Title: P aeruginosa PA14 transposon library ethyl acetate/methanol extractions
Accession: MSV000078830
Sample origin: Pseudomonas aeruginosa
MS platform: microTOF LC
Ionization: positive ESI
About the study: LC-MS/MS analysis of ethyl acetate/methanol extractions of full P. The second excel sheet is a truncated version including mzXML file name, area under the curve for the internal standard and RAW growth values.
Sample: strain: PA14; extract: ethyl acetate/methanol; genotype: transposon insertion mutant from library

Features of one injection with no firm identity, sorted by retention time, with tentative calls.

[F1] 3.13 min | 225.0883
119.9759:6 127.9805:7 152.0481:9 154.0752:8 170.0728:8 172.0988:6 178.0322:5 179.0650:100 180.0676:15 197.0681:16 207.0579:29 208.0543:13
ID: Best ion formula, uncertain: C13H10N3O+. What was isolated is the M+1 isotope of that ion.

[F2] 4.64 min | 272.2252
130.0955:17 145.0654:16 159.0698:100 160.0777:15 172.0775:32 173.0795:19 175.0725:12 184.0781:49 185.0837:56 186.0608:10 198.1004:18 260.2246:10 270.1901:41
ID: Best ion formula, uncertain: C15H30NO3+. This scan alone may not settle the call. Much of the strong signal is not assigned to this ion.

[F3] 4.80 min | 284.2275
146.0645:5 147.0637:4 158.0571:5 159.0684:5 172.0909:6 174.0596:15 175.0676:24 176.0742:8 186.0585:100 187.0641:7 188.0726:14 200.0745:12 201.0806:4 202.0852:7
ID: Reads as calcium adduct ion (CaC15H34NO+).

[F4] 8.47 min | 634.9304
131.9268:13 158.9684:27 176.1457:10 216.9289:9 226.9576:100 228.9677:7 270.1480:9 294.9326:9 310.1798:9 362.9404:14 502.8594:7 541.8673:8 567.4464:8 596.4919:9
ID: Likely inorganic or metal-containing ion. This scan alone may not settle the call.
